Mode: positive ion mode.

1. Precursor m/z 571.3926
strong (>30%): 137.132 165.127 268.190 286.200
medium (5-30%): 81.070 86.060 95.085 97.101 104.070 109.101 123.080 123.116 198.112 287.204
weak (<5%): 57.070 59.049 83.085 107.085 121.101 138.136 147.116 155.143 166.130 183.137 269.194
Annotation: The ion at 286.200 would be the monomer if this is a proton-bound dimer. Low-mass fragments fit 165.127 C11H17O+, 137.132 C10H17+, 123.080 C8H11O+, 109.101 C8H13+, 104.070 C4H10NO2+, 97.101 C7H13+, 95.085 C7H11+, 86.060 C4H8NO+, 81.070 C6H9+. Candidate ion formulas, none certain: C30H55N2O8+, score 0.27. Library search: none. Retention 3.9 min.

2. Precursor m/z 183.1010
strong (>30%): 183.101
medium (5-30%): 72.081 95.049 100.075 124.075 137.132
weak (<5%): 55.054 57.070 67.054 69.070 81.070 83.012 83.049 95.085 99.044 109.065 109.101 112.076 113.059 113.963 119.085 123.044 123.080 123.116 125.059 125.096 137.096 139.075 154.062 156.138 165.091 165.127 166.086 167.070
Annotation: Likely formula C10H14O3 ([M+H]+, ion C10H15O3+). Retention 3.8 min.

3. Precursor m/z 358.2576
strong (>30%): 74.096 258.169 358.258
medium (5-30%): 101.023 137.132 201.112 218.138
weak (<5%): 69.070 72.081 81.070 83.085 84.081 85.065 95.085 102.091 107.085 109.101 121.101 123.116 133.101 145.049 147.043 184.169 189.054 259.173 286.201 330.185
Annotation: Likely formula C19H35NO5 ([M+H]+, ion C19H36NO5+). A better scan would help confirm this. (p = 0.90). Retention 3.7 min.
Chance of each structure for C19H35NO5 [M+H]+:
  CCCCOC(=O)CCC(=O)OCCN1C(C)(C)CC(O)CC1(C)C (in silico): 0.16
  CC(C)COC(=O)CCC(=O)OCCN1C(C)(C)CC(O)CC1(C)C (in silico): 0.03
  other: 0.81
Peaks:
  358.258 C19H36NO5+ (precursor)
  258.169 C13H24NO4+
  218.138 C10H20NO4+
  201.112 C10H17O4+
  137.132 C10H17+
  101.023 C4H5O3+
  85.065 C5H9O+
  74.096 C4H12N+
  72.081 C4H10N+

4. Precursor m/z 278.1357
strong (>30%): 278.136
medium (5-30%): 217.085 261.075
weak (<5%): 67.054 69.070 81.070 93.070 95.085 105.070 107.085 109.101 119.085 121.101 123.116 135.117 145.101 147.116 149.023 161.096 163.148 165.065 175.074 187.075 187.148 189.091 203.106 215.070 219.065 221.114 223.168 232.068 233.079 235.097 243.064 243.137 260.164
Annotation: Ion formula probably C13H21NNaO4+. Another ion of the same compound would help confirm this. Retention 3.6 min.

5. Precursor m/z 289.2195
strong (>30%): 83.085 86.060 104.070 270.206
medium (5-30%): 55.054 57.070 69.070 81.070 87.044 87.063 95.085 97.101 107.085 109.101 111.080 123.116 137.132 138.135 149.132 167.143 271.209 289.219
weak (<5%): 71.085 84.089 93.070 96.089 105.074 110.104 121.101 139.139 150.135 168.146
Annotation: Low-mass fragments fit 97.101 C7H13+, 87.044 C4H7O2+, 86.060 C4H8NO+, 83.085 C6H11+, 81.070 C6H9+, 69.070 C5H9+, 57.070 C4H9+, 55.054 C4H7+. No confident formula. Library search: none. Retention 3.9 min.

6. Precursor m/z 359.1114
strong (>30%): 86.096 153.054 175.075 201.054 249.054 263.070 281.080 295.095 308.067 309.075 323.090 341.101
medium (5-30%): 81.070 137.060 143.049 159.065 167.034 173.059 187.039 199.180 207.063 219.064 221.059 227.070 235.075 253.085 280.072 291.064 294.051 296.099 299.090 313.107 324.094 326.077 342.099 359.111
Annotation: Losses from the precursor: H2O to 341.101, 2 H2O to 323.090, CH2O2 to 313.107, CH2O2 + H2O to 295.095. Low-mass fragments fit 159.065 C7H11O4+, 153.054 C8H9O3+, 137.060 C8H9O2+, 86.096 C5H12N+, 81.070 C6H9+. No confident formula. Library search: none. Retention 3.6 min.

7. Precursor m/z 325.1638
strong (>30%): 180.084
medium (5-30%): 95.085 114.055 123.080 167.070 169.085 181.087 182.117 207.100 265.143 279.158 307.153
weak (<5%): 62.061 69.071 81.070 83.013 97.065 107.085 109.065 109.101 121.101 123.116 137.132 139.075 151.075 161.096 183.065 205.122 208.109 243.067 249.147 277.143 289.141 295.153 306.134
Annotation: Ion formula probably C17H25O6+. Retention 3.9 min.

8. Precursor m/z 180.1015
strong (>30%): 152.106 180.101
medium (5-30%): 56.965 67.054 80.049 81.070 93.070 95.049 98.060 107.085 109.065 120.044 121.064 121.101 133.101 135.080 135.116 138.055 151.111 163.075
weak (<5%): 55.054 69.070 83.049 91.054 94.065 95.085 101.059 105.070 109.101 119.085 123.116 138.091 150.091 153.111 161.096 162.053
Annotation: Likely formula C10H13NO2 ([M+H]+, ion C10H14NO2+). (p = 0.89). Retention 3.8 min.
Chance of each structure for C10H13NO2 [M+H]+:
  fusaric acid, CCCCc1ccc(C(=O)O)nc1: 0.23
  other: 0.77
Peaks:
  180.101 C10H14NO2+ (precursor)
  163.075 C10H11O2+ loss of NH3
  152.106 C9H14NO+ loss of CO
  150.091 C9H12NO+ loss of CH2O
  138.091 C8H12NO+ loss of C2H2O
  138.055 C7H8NO2+ loss of C3H6
  135.080 C9H11O+ loss of CH3NO
  121.064 C8H9O+ loss of C2H5NO
  120.044 C7H6NO+ loss of C3H8O
  119.085 C9H11+ loss of CH3NO2
  109.101 C8H13+ loss of C2HNO2
  109.065 C7H9O+ loss of C3H5NO
  107.085 C8H11+ loss of C2H3NO2
  105.070 C8H9+ loss of C2H5NO2
  101.059 C5H9O2+ loss of C5H5N
  98.060 C5H8NO+ loss of C5H6O
  95.085 C7H11+ loss of C3H3NO2
  95.049 C6H7O+ loss of C4H7NO
  94.065 C6H8N+ loss of C4H6O2
  93.070 C7H9+ loss of C3H5NO2
  91.054 C7H7+ loss of C3H7NO2
  83.049 C5H7O+ loss of C5H7NO
  81.070 C6H9+ loss of C4H5NO2
  80.049 C5H6N+
  69.070 C5H9+
  67.054 C5H7+
  55.054 C4H7+

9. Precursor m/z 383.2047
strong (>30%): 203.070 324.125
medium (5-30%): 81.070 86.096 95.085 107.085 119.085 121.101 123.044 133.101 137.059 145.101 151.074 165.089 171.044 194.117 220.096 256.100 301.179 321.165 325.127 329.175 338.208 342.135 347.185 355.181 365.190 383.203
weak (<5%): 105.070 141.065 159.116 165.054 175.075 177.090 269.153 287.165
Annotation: Low-mass fragments fit 145.101 C11H13+, 137.059 C8H9O2+, 133.101 C10H13+, 123.044 C7H7O2+, 119.085 C9H11+, 107.085 C8H11+, 95.085 C7H11+, 86.096 C5H12N+, 81.070 C6H9+. No confident formula. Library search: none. Retention 3.8 min.

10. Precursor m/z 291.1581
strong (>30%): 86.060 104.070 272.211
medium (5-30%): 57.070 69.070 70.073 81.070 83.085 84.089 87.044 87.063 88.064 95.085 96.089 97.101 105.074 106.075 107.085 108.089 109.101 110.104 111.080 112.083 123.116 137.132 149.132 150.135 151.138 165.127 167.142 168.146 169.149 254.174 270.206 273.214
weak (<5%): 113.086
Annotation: The ion is C17H23O4+. A better scan would help confirm this. Some main peaks are unassigned, so the spectrum may be mixed. Retention 3.8 min.

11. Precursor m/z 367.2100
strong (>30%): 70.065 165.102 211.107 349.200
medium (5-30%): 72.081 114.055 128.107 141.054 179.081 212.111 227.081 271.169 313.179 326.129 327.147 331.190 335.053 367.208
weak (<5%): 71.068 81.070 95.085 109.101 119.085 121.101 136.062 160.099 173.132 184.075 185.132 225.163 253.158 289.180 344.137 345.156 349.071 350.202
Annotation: Losses from the precursor: H2O to 349.200, 3 H2O to 313.179. Low-mass fragments fit 165.102 C9H13N2O+, 141.054 C7H9O3+, 128.107 C7H14NO+, 114.055 C5H8NO2+, 72.081 C4H10N+, 70.065 C4H8N+. No confident formula. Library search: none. Retention 3.6 min.

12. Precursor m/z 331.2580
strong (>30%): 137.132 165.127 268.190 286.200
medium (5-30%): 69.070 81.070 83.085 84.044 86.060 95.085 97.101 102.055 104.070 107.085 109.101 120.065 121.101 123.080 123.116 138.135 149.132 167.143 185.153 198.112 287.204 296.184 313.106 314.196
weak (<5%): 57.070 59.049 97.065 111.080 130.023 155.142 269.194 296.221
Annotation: Ion formula probably C17H35N2O4+. Another ion of the same compound would help confirm this. (p = 0.56). Retention 3.9 min.
Peaks:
  286.200 C15H28NO4+ loss of C2H7N
  268.190 C15H26NO3+ loss of C2H9NO
  185.153 C11H21O2+
  167.143 C11H19O+
  165.127 C11H17O+
  155.142 C10H19O+
  149.132 C11H17+
  137.132 C10H17+
  123.080 C8H11O+
  120.065 C4H10NO3+
  109.101 C8H13+
  107.085 C8H11+
  104.070 C4H10NO2+
  102.055 C4H8NO2+
  97.101 C7H13+
  95.085 C7H11+
  86.060 C4H8NO+
  84.044 C4H6NO+
  83.085 C6H11+
  81.070 C6H9+
  69.070 C5H9+
  59.049 C3H7O+
  57.070 C4H9+

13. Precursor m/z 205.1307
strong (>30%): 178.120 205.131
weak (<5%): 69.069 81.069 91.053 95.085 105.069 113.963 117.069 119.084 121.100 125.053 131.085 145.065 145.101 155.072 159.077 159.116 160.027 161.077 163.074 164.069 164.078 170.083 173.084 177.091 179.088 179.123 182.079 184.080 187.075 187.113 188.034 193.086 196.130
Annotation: Ion formula probably C10H18N2NaO+. A better scan would help confirm this. (p = 0.81). Retention 3.6 min.
Peaks:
  205.131 C10H18N2NaO+ (precursor)
  178.120 C9H17NNaO+ loss of HCN
  159.077 C9H12NaO+ loss of CH6N2

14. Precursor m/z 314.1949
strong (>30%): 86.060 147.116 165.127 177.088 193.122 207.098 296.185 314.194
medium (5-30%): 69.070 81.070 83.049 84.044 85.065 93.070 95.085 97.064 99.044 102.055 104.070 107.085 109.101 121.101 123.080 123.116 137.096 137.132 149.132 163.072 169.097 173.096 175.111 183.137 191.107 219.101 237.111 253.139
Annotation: The ion is C16H28NO5+. (p = 0.94). Retention 3.8 min.
Peaks:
  314.194 C16H28NO5+ (precursor)
  296.185 C16H26NO4+ loss of H2O
  237.111 C13H17O4+ loss of C3H11NO
  219.101 C13H15O3+ loss of C3H13NO2
  193.122 C12H17O2+
  183.137 C11H19O2+
  165.127 C11H17O+
  149.132 C11H17+
  147.116 C11H15+
  137.132 C10H17+
  137.096 C9H13O+
  123.080 C8H11O+
  109.101 C8H13+
  107.085 C8H11+
  104.070 C4H10NO2+
  102.055 C4H8NO2+
  99.044 C5H7O2+
  97.064 C6H9O+
  95.085 C7H11+
  93.070 C7H9+
  86.060 C4H8NO+
  85.065 C5H9O+
  84.044 C4H6NO+
  83.049 C5H7O+
  81.070 C6H9+
  69.070 C5H9+

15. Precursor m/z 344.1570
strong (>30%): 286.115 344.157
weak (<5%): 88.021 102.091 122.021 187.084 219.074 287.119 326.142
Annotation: Ion formula probably C16H23N3NaO4+. (p = 0.70). Retention 3.6 min.
Peaks:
  344.157 C16H23N3NaO4+ (precursor)
  286.115 C13H17N3NaO3+ loss of C3H6O
  219.074 C9H12N2NaO3+
  187.084 C9H12N2NaO+
  122.021 C4H5NNaO2+
  102.091 C5H12NO+

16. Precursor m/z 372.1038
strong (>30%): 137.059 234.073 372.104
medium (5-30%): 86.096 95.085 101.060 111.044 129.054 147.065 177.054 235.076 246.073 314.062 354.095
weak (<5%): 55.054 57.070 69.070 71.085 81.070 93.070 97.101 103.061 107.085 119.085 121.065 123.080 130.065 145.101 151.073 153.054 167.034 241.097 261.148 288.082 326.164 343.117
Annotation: Likely formula C17H19NO7 ([M+Na]+, ion C17H19NNaO7+). Another ion of the same compound would help confirm this. (p = 0.88). Retention 3.7 min.
Peaks:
  372.104 C17H19NNaO7+ (precursor)
  354.095 C17H17NNaO6+ loss of H2O
  314.062 C14H13NNaO6+ loss of C3H6O
  246.073 C11H13NNaO4+
  234.073 C10H13NNaO4+
  177.054 C10H9O3+
  167.034 C8H7O4+
  153.054 C8H9O3+
  147.065 C6H11O4+
  137.059 C8H9O2+
  129.054 C6H9O3+
  121.065 C8H9O+
  111.044 C6H7O2+
  101.060 C5H9O2+
  95.085 C7H11+
  86.096 C5H12N+
  81.070 C6H9+

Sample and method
Organism or sample type: Alternaria
MS platform: Q Exactive
Time: 3 weeks
Extract: ethyl acetate
Method: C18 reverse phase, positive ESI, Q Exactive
Material: fungal culture extract
Dataset: Chemical and Genetic Fungal Diversity
